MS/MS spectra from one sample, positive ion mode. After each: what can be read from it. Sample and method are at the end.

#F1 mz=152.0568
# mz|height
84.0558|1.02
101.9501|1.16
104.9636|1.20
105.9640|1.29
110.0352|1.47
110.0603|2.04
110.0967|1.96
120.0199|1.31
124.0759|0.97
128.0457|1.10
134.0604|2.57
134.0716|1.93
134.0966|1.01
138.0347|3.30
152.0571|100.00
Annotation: Best ion formula, uncertain: C5H6N5O+. RT = 2.2 min

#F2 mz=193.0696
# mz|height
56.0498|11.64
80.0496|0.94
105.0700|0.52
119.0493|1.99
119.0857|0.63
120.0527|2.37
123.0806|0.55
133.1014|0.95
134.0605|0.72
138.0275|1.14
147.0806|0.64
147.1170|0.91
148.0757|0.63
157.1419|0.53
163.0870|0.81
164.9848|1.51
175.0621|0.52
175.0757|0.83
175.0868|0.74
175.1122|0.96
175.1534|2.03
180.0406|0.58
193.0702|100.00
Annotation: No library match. Formula: undetermined. Low-mass fragments fit 133.1014 C10H13+, 119.0857 C9H11+, 56.0498 C3H6N+. RT = 2.2 min

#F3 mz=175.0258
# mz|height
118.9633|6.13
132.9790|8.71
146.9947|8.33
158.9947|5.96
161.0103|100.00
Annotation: Likely calcium adduct ion: CaC3H12O4Na+. RT = 2.3 min

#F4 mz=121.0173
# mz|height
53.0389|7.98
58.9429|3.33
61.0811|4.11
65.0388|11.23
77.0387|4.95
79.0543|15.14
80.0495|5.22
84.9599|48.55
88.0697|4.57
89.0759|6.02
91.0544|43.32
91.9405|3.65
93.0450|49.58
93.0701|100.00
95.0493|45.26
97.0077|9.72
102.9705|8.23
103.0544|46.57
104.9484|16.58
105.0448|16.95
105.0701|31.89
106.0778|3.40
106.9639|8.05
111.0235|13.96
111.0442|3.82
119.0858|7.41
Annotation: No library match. Formula: undetermined. RT = 2.3 min

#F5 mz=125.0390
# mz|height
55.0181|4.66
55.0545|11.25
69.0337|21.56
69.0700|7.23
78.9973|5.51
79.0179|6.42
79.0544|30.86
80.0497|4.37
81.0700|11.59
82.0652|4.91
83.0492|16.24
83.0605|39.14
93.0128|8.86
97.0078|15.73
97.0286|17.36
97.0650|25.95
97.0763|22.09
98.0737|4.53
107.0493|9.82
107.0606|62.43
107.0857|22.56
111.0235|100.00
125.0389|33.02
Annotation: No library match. Formula: undetermined. Neutral losses: C2H4 to 97.0078. RT = 2.3 min

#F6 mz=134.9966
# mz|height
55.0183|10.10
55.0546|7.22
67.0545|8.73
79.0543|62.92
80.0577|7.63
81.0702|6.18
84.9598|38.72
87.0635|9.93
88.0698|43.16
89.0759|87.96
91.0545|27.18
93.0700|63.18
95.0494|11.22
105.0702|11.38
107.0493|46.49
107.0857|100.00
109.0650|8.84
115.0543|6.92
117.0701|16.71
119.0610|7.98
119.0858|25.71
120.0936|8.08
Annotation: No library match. Formula: undetermined. Low-mass fragments fit 55.0183 C3H3O+. RT = 2.3 min

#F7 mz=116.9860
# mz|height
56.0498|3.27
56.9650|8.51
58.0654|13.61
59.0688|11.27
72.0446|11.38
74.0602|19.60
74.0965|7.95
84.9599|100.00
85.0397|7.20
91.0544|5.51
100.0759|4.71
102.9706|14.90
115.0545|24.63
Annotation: Likely calcium adduct ion: CaC2H5O3+. RT = 2.3 min

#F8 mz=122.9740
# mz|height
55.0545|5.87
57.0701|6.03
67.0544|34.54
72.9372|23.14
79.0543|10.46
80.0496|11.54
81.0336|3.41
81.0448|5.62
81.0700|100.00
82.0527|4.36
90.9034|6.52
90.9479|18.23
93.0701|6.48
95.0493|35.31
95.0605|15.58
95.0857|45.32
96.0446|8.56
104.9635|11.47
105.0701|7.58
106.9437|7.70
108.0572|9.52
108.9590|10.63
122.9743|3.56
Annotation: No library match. Formula: undetermined. Neutral losses: H2O to 104.9635, CH4O to 90.9479. RT = 2.3 min

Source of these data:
Acquired on: Q Exactive HF
Material: river surface water
Method: LC-HRMS Q Exactive HF, positive mode
Setting: river, Luxembourg monitoring
Extract: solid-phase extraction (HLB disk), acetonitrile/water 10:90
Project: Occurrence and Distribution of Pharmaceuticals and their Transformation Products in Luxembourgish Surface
